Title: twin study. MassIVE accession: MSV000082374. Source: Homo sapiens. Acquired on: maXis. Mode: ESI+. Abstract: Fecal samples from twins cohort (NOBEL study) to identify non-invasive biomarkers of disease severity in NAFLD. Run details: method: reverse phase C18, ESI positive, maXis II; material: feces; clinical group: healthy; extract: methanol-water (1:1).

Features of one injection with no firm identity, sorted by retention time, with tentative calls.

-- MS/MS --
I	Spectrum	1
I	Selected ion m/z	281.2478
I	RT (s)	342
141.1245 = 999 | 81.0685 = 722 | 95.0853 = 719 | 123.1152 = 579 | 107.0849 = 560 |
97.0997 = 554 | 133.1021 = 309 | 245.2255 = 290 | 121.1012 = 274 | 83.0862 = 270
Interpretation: Composition C18H33O2+; not identified further.

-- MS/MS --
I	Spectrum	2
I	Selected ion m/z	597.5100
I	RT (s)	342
299.2569 = 999 "C18H35O3+" | 300.2612 = 254 | 281.2490 = 124 | 141.1255 = 121 | 81.0699 = 78 "C6H9+" |
263.2333 = 76 | 109.1021 = 59 | 123.1142 = 39 | 111.1206 = 35 | 282.2482 = 34
Interpretation: Tentative composition C36H69O6+. A better scan would help confirm this.

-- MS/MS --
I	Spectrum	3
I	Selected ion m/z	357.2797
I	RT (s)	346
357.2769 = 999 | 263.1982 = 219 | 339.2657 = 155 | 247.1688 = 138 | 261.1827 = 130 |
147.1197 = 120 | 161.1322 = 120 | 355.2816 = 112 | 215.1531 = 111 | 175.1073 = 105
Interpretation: Tentative composition C24H37O2+.

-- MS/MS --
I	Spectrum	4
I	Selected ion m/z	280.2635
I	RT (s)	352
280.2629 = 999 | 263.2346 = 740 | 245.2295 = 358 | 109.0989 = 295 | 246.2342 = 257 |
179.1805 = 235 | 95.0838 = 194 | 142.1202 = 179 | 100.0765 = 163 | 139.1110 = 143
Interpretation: Tentative composition C18H34NO+.

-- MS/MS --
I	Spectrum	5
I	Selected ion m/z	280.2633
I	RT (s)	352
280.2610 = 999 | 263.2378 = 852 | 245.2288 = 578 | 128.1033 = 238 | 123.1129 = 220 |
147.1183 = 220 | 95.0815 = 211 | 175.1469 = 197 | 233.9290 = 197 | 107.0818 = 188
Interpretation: Composition C18H34NO+; not identified further. Much of the strong signal is not assigned to this ion.

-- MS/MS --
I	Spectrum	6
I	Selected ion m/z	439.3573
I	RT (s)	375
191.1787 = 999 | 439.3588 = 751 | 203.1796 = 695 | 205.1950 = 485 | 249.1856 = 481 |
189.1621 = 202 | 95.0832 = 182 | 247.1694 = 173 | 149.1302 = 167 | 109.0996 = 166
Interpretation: Ranked ion formulas (unconfirmed): C30H47O2+ (54% of fragment height). If C30H47O2+: fragment formulas: 249.1856 C16H25O2+, 247.1694 C16H23O2+, 205.1950 C15H25+, 203.1796 C15H23+, 191.1787 C14H23+, 189.1621 C14H21+. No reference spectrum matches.

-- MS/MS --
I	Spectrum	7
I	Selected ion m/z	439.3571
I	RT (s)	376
191.1795 = 999 "C14H23+" | 439.3576 = 799 "C30H47O2+ (precursor)" | 249.1862 = 500 | 205.1937 = 475 "C15H25+" | 203.1788 = 464 "C15H23+" |
189.1650 = 355 | 247.1672 = 195 "C16H23O2+ (C14H24 lost)" | 204.1843 = 163 | 393.3495 = 147 "C29H45+ (CH2O2 lost)" | 192.1806 = 133
Interpretation: Composition C30H47O2+; not identified further. A better scan would help confirm this.
Ranked candidates for C30H48O3 [M+H-H2O]+: Ursolic acid (Malol), CC1CC(C(=O)O)C2CCC3(C)C(=CCC4C5(C)CCC(O)C(C)(C)C5CCC43C)C2C1C (0.13); Maprounic acid b805169k075, CC1CCC2(C)CCC3(C)C(=CCC4C5(C)CCC(O)C(C)(C)C5CCC43C)C2C1C(=O)O (0.08); Katonic acid, CC1(C(=O)O)CCC2(C)CCC3(C)C(=CCC4C5(C)CCC(O)C(C)(C)C5CCC43C)C2C1 (0.03); not listed (0.76)

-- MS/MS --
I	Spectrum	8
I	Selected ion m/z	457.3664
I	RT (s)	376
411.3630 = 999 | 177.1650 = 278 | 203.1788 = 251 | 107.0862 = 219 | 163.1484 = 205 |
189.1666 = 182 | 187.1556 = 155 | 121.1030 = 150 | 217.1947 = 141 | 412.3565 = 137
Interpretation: Composition C30H49O3+; not identified further.

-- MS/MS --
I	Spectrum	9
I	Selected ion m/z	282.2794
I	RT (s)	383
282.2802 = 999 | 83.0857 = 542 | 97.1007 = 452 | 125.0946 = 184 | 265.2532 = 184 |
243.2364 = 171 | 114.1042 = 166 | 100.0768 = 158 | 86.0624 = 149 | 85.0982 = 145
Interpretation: Composition C18H36NO+; not identified further.

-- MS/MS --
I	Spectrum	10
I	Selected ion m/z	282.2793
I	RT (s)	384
282.2785 = 999 "C18H36NO+ (precursor)" | 265.2523 = 203 "C18H33O+ (NH3 lost)" | 247.2419 = 188 "C18H31+ (H2O + NH3 lost)" | 95.0842 = 140 "C7H11+ (C11H25NO lost)" | 83.0838 = 91 |
149.1317 = 86 "C11H17+ (C7H19NO lost)" | 114.0912 = 72 "C6H12NO+ (C12H24 lost)" | 266.2556 = 69 | 109.0997 = 67 "C8H13+ (C10H23NO lost)" | 170.1559 = 62
Interpretation: A weak lead: FA 18:1 amide, C18H35NO, [M+H]+.

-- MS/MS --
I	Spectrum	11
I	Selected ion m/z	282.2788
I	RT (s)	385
282.2789 = 999 "C18H36NO+ (precursor)" | 247.2421 = 169 "C18H31+ (H2O + NH3 lost)" | 265.2520 = 142 "C18H33O+ (NH3 lost)" | 83.0850 = 45 "C6H11+ (C12H25NO lost)" | 97.1005 = 40 "C7H13+ (C11H23NO lost)" |
111.1143 = 37 | 248.2474 = 34 | 266.2563 = 34 | 95.0840 = 33 | 121.0998 = 30 "C9H13+ (C9H23NO lost)"
Interpretation: A weak lead: FA 18:1 amide, C18H35NO, [M+H]+.

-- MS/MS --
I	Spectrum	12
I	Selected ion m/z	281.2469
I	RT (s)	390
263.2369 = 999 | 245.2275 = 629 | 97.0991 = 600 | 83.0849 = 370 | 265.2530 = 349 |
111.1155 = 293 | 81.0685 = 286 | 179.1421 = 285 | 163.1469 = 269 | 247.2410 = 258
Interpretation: Ion C18H33O2+, likely [M+H]+ of C18H32O2; structure open.

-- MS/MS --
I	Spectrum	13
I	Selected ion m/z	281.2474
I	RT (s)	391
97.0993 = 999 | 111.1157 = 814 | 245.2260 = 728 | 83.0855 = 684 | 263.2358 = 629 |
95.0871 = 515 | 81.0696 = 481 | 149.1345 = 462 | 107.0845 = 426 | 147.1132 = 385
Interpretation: Composition C18H33O2+; not identified further. A better scan would help confirm this. Much of the strong signal is not assigned to this ion.

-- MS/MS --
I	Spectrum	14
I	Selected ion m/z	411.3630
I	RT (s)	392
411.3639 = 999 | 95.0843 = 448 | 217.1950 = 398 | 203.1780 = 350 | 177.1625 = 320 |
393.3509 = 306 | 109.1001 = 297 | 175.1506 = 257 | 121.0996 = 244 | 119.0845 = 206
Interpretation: Precursor loses H2O to 393.3509. Ranked ion formulas (unconfirmed): C29H47O+ (60% of fragment height). If C29H47O+: peaks explained: 393.3509 C29H45+, 217.1950 C16H25+, 203.1780 C15H23+, 177.1625 C13H21+, 119.0845 C9H11+, 109.1001 C8H13+, 95.0843 C7H11+. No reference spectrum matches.

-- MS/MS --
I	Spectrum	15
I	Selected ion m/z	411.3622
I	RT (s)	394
411.3605 = 999 "C29H47O+ (precursor)" | 203.1780 = 342 "C15H23+" | 393.3503 = 179 "C29H45+ (H2O lost)" | 217.1927 = 178 | 177.1653 = 166 |
161.1325 = 132 "C12H17+" | 191.1762 = 131 | 109.1010 = 127 "C8H13+" | 189.1607 = 118 | 215.1799 = 105 "C16H23+ (C13H24O lost)"
Interpretation: Ion C29H47O+, likely [M+H]+ of C29H46O; structure open. Likely class: Prenol lipids.
Ranked candidates for C29H46O [M+H]+: CC1(C)CCC2CCC3(C)C(=CCC4C5(C)CCC(=O)C(C)(C)C5CCC43C)C2C1 (0.29); CC1CCC2(C)CCC3(C)C(=CCC4C5(C)CCC(=O)C(C)C5CCC43C)C2C1C (0.03); not listed (0.68)

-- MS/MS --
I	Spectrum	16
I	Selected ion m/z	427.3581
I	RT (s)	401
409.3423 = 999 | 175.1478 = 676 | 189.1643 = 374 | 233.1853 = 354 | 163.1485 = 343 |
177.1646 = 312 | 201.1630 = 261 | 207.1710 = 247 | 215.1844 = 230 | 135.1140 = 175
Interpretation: Ranked ion formulas (unconfirmed): C29H47O2+ (51% of fragment height). If C29H47O2+: main product ions: 409.3423 C29H45O+, 201.1630 C15H21+, 189.1643 C14H21+, 175.1478 C13H19+, 163.1485 C12H19+. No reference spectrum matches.

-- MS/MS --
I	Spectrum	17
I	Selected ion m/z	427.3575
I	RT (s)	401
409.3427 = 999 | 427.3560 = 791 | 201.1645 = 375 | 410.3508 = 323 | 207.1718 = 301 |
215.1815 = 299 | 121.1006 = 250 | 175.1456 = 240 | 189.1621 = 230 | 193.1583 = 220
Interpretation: Composition C29H47O2+; not identified further. A better scan would help confirm this.

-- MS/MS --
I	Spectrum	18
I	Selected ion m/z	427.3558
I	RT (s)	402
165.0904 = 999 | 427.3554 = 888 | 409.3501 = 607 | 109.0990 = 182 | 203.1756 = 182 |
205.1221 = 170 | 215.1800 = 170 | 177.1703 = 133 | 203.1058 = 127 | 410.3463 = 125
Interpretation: Ion C29H47O2+, likely [M+H]+ of C29H46O2; structure open.

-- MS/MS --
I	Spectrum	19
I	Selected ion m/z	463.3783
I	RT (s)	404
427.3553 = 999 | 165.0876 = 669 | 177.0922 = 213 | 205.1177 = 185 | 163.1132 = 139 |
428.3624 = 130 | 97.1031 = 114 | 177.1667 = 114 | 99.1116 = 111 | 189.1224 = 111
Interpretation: Composition C29H51O4+; not identified further.

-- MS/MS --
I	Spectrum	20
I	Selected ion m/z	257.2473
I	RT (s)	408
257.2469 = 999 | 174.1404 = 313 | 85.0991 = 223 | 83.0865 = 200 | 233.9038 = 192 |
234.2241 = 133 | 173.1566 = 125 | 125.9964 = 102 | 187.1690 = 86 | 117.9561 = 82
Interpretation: Ion C16H33O2+, likely [M+H]+ of C16H32O2; structure open.

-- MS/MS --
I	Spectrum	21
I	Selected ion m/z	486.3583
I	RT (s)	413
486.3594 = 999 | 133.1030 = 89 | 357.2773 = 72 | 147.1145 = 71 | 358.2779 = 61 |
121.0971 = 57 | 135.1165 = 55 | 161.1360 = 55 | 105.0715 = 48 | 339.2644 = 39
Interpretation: Tentative composition C30H48NO4+.

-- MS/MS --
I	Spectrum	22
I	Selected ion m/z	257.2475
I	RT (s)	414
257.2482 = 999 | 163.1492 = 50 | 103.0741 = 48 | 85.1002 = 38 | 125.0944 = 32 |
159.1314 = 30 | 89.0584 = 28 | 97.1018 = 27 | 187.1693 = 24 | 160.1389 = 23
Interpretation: Composition C16H33O2+; not identified further.

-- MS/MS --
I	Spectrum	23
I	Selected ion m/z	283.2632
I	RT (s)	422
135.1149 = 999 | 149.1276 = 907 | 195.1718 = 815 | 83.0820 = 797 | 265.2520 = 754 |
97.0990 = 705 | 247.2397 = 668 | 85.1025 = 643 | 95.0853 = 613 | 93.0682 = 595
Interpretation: Tentative composition C18H35O2+. A better scan would help confirm this. Much of the strong signal is not assigned to this ion.

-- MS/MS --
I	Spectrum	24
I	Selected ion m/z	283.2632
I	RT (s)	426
265.2522 = 999 "C18H33O+ (H2O lost)" | 247.2422 = 892 "C18H31+ (2 H2O lost)" | 167.1426 = 415 "C11H19O+ (C7H16O lost)" | 153.1233 = 287 | 248.2466 = 275 |
139.1113 = 217 "C9H15O+ (C9H20O lost)" | 191.1796 = 210 | 163.1456 = 186 | 171.1389 = 177 | 121.1015 = 173 "C9H13+ (C9H22O2 lost)"
Interpretation: Composition C18H35O2+; not identified further. A better scan would help confirm this.

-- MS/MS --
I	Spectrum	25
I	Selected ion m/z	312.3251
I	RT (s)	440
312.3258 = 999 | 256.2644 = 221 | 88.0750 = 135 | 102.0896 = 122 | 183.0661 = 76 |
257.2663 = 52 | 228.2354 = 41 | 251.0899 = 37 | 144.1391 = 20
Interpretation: Composition C20H42NO+; not identified further. A better scan would help confirm this.

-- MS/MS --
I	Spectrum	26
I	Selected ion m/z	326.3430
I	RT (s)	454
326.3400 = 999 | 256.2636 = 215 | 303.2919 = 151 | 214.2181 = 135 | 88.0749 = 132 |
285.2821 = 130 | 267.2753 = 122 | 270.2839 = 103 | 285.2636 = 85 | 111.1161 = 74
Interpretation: Composition C21H44NO+; not identified further. A better scan would help confirm this.

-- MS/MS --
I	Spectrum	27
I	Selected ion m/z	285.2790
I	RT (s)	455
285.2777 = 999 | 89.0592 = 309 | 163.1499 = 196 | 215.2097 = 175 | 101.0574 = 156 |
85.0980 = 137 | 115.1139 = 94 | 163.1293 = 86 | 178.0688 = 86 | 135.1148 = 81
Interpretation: Composition C18H37O2+; not identified further.

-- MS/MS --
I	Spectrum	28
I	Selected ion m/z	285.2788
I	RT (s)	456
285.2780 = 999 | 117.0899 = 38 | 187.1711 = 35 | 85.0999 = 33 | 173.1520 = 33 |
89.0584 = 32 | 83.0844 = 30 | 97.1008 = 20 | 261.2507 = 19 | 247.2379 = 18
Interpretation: Composition C18H37O2+; not identified further.

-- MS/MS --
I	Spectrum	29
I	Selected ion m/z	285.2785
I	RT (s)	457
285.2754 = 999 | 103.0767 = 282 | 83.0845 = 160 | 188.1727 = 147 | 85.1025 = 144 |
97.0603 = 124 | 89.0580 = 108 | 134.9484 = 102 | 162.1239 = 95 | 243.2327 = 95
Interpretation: Fragments with one fitting formula: 83.0845 C6H11+. No confident formula. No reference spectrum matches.

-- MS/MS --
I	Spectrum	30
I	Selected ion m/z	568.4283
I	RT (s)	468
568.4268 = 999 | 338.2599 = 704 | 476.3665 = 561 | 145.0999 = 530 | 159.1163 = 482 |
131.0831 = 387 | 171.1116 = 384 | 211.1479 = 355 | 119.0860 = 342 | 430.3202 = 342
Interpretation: Fragments with one fitting formula: 159.1163 C12H15+, 145.0999 C11H13+, 119.0860 C9H11+. No confident formula. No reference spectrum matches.
